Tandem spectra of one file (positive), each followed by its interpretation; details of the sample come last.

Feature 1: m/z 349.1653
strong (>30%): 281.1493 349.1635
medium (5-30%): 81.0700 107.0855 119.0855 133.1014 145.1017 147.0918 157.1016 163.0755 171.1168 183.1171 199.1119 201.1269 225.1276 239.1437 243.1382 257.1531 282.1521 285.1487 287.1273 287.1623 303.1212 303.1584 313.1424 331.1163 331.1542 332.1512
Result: Ion formula probably C19H25O6+. It comes off at 5.3 min.
Peaks: 81.0700 C6H9+ | 107.0855 C8H11+ | 119.0855 C9H11+ | 133.1014 C10H13+ | 145.1017 C11H13+ | 157.1016 C12H13+ | 163.0755 C10H11O2+ | 171.1168 C13H15+ | 183.1171 C14H15+ | 199.1119 C14H15O+ | 201.1269 C14H17O+ | 225.1276 C16H17O+ | 239.1437 C17H19O+ | 243.1382 C16H19O2+ | 257.1531 C17H21O2+ (C2H4O4 lost) | 285.1487 C18H21O3+ (CH2O2 + H2O lost) | 287.1273 C17H19O4+ (C2H6O2 lost) | 287.1623 C18H23O3+ (CH2O3 lost) | 303.1212 C17H19O5+ (C2H6O lost) | 303.1584 C18H23O4+ (CH2O2 lost) | 313.1424 C19H21O4+ (2 H2O lost) | 331.1542 C19H23O5+ (H2O lost) | 349.1635 C19H25O6+ (precursor)

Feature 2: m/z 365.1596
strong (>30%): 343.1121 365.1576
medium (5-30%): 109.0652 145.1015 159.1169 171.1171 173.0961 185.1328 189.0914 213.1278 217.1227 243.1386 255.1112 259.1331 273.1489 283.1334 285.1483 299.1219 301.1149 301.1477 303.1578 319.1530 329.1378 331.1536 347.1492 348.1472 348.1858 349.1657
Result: Likely formula C19H24O7 ([M+H]+, ion C19H25O7+). It comes off at 5.3 min.

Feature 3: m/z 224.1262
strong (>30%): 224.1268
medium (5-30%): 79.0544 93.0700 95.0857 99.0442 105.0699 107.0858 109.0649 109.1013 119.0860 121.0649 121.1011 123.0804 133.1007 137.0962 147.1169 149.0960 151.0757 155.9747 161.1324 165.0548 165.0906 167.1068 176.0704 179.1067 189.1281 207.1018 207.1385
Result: Ion formula probably C12H18NO3+. A better scan would help confirm this. It comes off at 5.3 min.
Peaks: 79.0544 C6H7+ | 93.0700 C7H9+ | 95.0857 C7H11+ | 99.0442 C5H7O2+ | 105.0699 C8H9+ | 107.0858 C8H11+ | 109.0649 C7H9O+ | 109.1013 C8H13+ | 119.0860 C9H11+ | 121.0649 C8H9O+ | 121.1011 C9H13+ | 123.0804 C8H11O+ | 133.1007 C10H13+ (C2H5NO3 lost) | 137.0962 C9H13O+ (C3H5NO2 lost) | 147.1169 C11H15+ (CH3NO3 lost) | 149.0960 C10H13O+ (C2H5NO2 lost) | 151.0757 C9H11O2+ (C3H7NO lost) | 165.0548 C9H9O3+ (C3H9N lost) | 165.0906 C10H13O2+ (C2H5NO lost) | 167.1068 C10H15O2+ (C2H3NO lost) | 176.0704 C10H10NO2+ (C2H8O lost) | 179.1067 C11H15O2+ (CH3NO lost) | 207.1018 C12H15O3+ (NH3 lost) | 224.1268 C12H18NO3+ (precursor)

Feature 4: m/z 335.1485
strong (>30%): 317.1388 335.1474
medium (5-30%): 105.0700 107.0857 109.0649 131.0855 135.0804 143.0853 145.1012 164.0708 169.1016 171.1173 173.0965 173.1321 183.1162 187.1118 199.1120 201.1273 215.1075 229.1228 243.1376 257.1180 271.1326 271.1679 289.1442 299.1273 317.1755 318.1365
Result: Likely formula C18H22O6 ([M+H]+, ion C18H23O6+). It comes off at 5.3 min.
Peaks: 105.0700 C8H9+ | 107.0857 C8H11+ | 109.0649 C7H9O+ | 131.0855 C10H11+ | 135.0804 C9H11O+ | 143.0853 C11H11+ | 145.1012 C11H13+ | 169.1016 C13H13+ | 171.1173 C13H15+ | 173.0965 C12H13O+ | 173.1321 C13H17+ | 183.1162 C14H15+ | 187.1118 C13H15O+ | 199.1120 C14H15O+ | 201.1273 C14H17O+ | 215.1075 C14H15O2+ | 229.1228 C15H17O2+ | 243.1376 C16H19O2+ (C2H4O4 lost) | 257.1180 C16H17O3+ (C2H6O3 lost) | 271.1326 C17H19O3+ (CH2O2 + H2O lost) | 289.1442 C17H21O4+ (CH2O2 lost) | 299.1273 C18H19O4+ (2 H2O lost) | 317.1388 C18H21O5+ (H2O lost) | 335.1474 C18H23O6+ (precursor)

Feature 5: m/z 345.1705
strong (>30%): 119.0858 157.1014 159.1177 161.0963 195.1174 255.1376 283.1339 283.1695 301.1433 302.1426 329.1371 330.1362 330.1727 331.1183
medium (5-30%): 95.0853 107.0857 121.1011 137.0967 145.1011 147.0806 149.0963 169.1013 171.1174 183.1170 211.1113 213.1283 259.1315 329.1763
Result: Likely formula C20H24O5 ([M+H]+, ion C20H25O5+). It comes off at 5.3 min.
Peaks: 95.0853 C7H11+ | 107.0857 C8H11+ | 119.0858 C9H11+ | 121.1011 C9H13+ | 137.0967 C9H13O+ | 145.1011 C11H13+ | 147.0806 C10H11O+ | 149.0963 C10H13O+ | 157.1014 C12H13+ | 159.1177 C12H15+ | 161.0963 C11H13O+ | 169.1013 C13H13+ | 171.1174 C13H15+ | 183.1170 C14H15+ | 195.1174 C15H15+ | 211.1113 C15H15O+ | 213.1283 C15H17O+ | 255.1376 C17H19O2+ (C3H6O3 lost) | 259.1315 C16H19O3+ (C4H6O2 lost) | 283.1339 C18H19O3+ (C2H6O2 lost) | 283.1695 C19H23O2+ (CH2O3 lost) | 301.1433 C18H21O4+ (C2H4O lost) | 329.1371 C19H21O5+ (CH4 lost)

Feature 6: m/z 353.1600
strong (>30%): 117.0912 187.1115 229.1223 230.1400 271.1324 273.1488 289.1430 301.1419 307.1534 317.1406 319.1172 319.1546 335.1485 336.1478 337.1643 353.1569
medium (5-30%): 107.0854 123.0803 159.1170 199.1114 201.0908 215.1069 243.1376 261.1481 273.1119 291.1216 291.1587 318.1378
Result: Probably not a sample metabolite as such: calcium adduct ion, CaC12H29N2O7+. It comes off at 5.3 min.

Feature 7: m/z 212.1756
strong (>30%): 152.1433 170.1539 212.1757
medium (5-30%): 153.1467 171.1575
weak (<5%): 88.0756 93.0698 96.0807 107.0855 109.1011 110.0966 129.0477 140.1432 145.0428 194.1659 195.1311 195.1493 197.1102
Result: Ion formula C11H22N3O+; adduct and structure open. A better scan would help confirm this. It comes off at 5.4 min.
Peaks: 152.1433 C10H18N+ (CH4N2O lost) | 170.1539 C10H20NO+ (CH2N2 lost) | 212.1757 C11H22N3O+ (precursor)

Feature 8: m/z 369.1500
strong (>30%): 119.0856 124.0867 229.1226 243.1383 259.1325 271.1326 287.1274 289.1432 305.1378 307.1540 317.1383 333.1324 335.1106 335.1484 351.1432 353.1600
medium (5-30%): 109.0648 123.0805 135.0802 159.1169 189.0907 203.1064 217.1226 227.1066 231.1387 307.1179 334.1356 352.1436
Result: Small ions: 159.1169 C12H15+, 119.0856 C9H11+. Formula: undetermined. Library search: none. It comes off at 5.4 min.

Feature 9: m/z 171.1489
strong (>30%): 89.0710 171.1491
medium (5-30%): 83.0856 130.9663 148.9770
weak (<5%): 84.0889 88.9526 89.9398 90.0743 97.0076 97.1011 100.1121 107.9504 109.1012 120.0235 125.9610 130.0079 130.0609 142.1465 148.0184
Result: Likely formula C9H18N2O ([M+H]+, ion C9H19N2O+). A better scan would help confirm this. It comes off at 5.4 min.
Peaks: 83.0856 C6H11+ (C3H8N2O lost) | 89.0710 C3H9N2O+ (C6H10 lost) | 171.1491 C9H19N2O+ (precursor)
Possible structures for C9H18N2O [M+H]+ (probability): 0.16 2-amino-N-cyclohexylpropanamide, CC(N)C(=O)NC1CCCCC1 | 0.06 1-Cyclohexyl-3-ethylurea, CCNC(=O)NC1CCCCC1 | 0.78 something else

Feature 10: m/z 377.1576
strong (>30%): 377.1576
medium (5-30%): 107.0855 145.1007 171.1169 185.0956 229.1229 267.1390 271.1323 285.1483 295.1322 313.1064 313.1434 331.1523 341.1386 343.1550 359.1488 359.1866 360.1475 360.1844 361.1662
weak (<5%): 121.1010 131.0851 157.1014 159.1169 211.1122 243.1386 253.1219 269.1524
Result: Likely formula C20H24O7 ([M+H]+, ion C20H25O7+). It comes off at 5.4 min.
Peaks: 107.0855 C8H11+ | 121.1010 C9H13+ | 131.0851 C10H11+ | 145.1007 C11H13+ | 157.1014 C12H13+ | 159.1169 C12H15+ | 171.1169 C13H15+ | 185.0956 C13H13O+ | 211.1122 C15H15O+ | 229.1229 C15H17O2+ | 243.1386 C16H19O2+ | 253.1219 C17H17O2+ | 267.1390 C18H19O2+ | 269.1524 C18H21O2+ | 271.1323 C17H19O3+ | 285.1483 C18H21O3+ (C2H4O4 lost) | 295.1322 C19H19O3+ (CH6O4 lost) | 313.1064 C18H17O5+ (C2H8O2 lost) | 313.1434 C19H21O4+ (CH2O2 + H2O lost) | 331.1523 C19H23O5+ (CH2O2 lost) | 341.1386 C20H21O5+ (2 H2O lost) | 359.1488 C20H23O6+ (H2O lost) | 377.1576 C20H25O7+ (precursor)
Possible structures for C20H24O7 [M+H]+ (probability): 0.25 Ailanthone, C=C1C(O)C2(O)OCC34C(CC5C(C)=CC(=O)C(O)C5(C)C23)OC(=O)CC14 | 0.75 something else

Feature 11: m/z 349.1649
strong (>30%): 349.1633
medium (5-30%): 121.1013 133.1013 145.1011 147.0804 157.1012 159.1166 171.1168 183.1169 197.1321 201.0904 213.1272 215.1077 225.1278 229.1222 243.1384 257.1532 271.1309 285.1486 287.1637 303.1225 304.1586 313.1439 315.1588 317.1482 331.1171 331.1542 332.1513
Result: Likely formula C19H24O6 ([M+H]+, ion C19H25O6+). It comes off at 5.4 min.
Peaks: 121.1013 C9H13+ | 133.1013 C10H13+ | 145.1011 C11H13+ | 147.0804 C10H11O+ | 157.1012 C12H13+ | 159.1166 C12H15+ | 171.1168 C13H15+ | 183.1169 C14H15+ | 197.1321 C15H17+ | 201.0904 C13H13O2+ | 213.1272 C15H17O+ | 215.1077 C14H15O2+ | 225.1278 C16H17O+ | 229.1222 C15H17O2+ | 243.1384 C16H19O2+ | 257.1532 C17H21O2+ (C2H4O4 lost) | 285.1486 C18H21O3+ (CH2O2 + H2O lost) | 287.1637 C18H23O3+ (CH2O3 lost) | 303.1225 C17H19O5+ (C2H6O lost) | 313.1439 C19H21O4+ (2 H2O lost) | 331.1542 C19H23O5+ (H2O lost) | 349.1633 C19H25O6+ (precursor)

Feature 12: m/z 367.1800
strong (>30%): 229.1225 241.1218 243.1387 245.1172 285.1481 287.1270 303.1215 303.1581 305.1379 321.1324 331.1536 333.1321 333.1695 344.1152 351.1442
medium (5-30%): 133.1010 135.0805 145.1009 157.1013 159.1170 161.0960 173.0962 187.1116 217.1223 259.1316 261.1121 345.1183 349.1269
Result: Reads as metal adduct ion. It comes off at 5.4 min.

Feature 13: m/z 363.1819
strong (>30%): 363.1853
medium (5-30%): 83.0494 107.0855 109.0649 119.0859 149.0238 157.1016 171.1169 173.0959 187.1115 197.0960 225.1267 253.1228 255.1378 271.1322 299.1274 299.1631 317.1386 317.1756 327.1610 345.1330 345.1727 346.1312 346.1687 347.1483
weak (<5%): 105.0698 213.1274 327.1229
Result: Neutral losses: H2O to 345.1727, 2 H2O to 327.1610, CH2O2 to 317.1756. Small ions: 171.1169 C13H15+, 157.1016 C12H13+, 119.0859 C9H11+, 107.0855 C8H11+, 105.0698 C8H9+. Formula: undetermined. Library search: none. It comes off at 5.4 min.

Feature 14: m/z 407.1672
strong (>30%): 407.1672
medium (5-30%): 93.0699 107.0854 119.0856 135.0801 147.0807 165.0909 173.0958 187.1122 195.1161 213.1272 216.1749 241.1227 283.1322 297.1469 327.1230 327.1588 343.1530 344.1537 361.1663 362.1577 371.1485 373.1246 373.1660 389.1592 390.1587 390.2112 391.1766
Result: Ion formula probably C21H27O8+. A better scan would help confirm this. It comes off at 5.4 min.
Peaks: 93.0699 C7H9+ | 107.0854 C8H11+ | 119.0856 C9H11+ | 135.0801 C9H11O+ | 147.0807 C10H11O+ | 165.0909 C10H13O2+ | 173.0958 C12H13O+ | 187.1122 C13H15O+ | 195.1161 C15H15+ | 213.1272 C15H17O+ | 241.1227 C16H17O2+ | 283.1322 C18H19O3+ | 297.1469 C19H21O3+ | 327.1230 C19H19O5+ (C2H8O3 lost) | 327.1588 C20H23O4+ (CH4O4 lost) | 343.1530 C20H23O5+ (CH2O2 + H2O lost) | 361.1663 C20H25O6+ (CH2O2 lost) | 371.1485 C21H23O6+ (2 H2O lost) | 389.1592 C21H25O7+ (H2O lost) | 407.1672 C21H27O8+ (precursor)

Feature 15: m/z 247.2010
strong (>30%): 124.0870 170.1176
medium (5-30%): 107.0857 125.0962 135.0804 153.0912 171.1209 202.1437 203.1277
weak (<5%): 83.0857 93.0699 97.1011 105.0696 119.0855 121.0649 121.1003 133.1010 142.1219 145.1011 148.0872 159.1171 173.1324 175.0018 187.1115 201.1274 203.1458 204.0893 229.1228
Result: Ion formula probably C12H27N2O3+. It comes off at 5.5 min.

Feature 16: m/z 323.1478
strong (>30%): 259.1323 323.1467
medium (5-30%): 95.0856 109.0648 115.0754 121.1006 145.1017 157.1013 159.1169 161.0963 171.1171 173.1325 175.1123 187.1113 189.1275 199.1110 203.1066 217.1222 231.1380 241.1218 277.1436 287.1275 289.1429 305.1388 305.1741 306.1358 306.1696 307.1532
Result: Likely formula C17H22O6 ([M+H]+, ion C17H23O6+). A better scan would help confirm this. It comes off at 5.5 min.
Peaks: 95.0856 C7H11+ | 109.0648 C7H9O+ | 115.0754 C6H11O2+ | 121.1006 C9H13+ | 145.1017 C11H13+ | 157.1013 C12H13+ | 159.1169 C12H15+ | 161.0963 C11H13O+ | 171.1171 C13H15+ | 173.1325 C13H17+ | 175.1123 C12H15O+ | 187.1113 C13H15O+ | 189.1275 C13H17O+ | 199.1110 C14H15O+ | 203.1066 C13H15O2+ | 217.1222 C14H17O2+ | 231.1380 C15H19O2+ (C2H4O4 lost) | 241.1218 C16H17O2+ (CH6O4 lost) | 259.1323 C16H19O3+ (CH2O2 + H2O lost) | 277.1436 C16H21O4+ (CH2O2 lost) | 287.1275 C17H19O4+ (2 H2O lost) | 305.1388 C17H21O5+ (H2O lost) | 323.1467 C17H23O6+ (precursor)

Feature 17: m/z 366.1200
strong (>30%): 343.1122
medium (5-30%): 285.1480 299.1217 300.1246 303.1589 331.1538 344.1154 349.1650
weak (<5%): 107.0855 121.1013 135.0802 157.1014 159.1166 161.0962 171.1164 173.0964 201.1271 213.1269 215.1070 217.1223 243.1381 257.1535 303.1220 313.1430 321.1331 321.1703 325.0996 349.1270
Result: Reads as metal adduct ion. It comes off at 5.5 min.

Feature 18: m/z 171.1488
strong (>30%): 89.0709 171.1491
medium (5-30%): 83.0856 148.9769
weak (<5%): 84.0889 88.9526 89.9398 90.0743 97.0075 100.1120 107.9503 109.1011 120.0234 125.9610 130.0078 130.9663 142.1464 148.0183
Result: Likely formula C9H18N2O ([M+H]+, ion C9H19N2O+). A better scan would help confirm this. It comes off at 5.5 min.
Peaks: 83.0856 C6H11+ (C3H8N2O lost) | 89.0709 C3H9N2O+ (C6H10 lost) | 171.1491 C9H19N2O+ (precursor)

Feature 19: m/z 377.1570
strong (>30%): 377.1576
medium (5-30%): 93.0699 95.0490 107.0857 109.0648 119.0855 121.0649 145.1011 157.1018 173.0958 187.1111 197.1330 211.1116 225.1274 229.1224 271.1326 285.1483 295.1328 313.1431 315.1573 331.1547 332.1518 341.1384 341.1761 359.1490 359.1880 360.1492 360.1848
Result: Likely formula C20H24O7 ([M+H]+, ion C20H25O7+). A better scan would help confirm this. It comes off at 5.5 min.
Peaks: 93.0699 C7H9+ | 95.0490 C6H7O+ | 107.0857 C8H11+ | 109.0648 C7H9O+ | 119.0855 C9H11+ | 121.0649 C8H9O+ | 145.1011 C11H13+ | 157.1018 C12H13+ | 173.0958 C12H13O+ | 187.1111 C13H15O+ | 197.1330 C15H17+ | 211.1116 C15H15O+ | 225.1274 C16H17O+ | 229.1224 C15H17O2+ | 271.1326 C17H19O3+ | 285.1483 C18H21O3+ (C2H4O4 lost) | 295.1328 C19H19O3+ (CH6O4 lost) | 313.1431 C19H21O4+ (CH2O2 + H2O lost) | 315.1573 C19H23O4+ (CH2O3 lost) | 331.1547 C19H23O5+ (CH2O2 lost) | 341.1384 C20H21O5+ (2 H2O lost) | 359.1490 C20H23O6+ (H2O lost) | 377.1576 C20H25O7+ (precursor)
Possible structures for C20H24O7 [M+H]+ (probability): 0.06 CC1CC23OC(=O)C4C5(O)OC(C)(CC5C)C(=O)C5=CC2C(O)C1(C)OC543 | 0.04 Shinjudilactone, CC1=CC(=O)C(O)C2(C)C1CC1OC(=O)CC3C(C)C4(O)C(=O)OCC13C42 | 0.90 something else

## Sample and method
Source given for the study: environmental samples
MS platform: Q Exactive
Preparation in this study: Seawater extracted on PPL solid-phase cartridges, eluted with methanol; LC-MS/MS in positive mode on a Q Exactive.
Method: positive mode
Material: seawater dissolved organic matter
Extract: PPL solid-phase extraction
Data set: Marine DOM Hawaii K-Bay Survey
Accession: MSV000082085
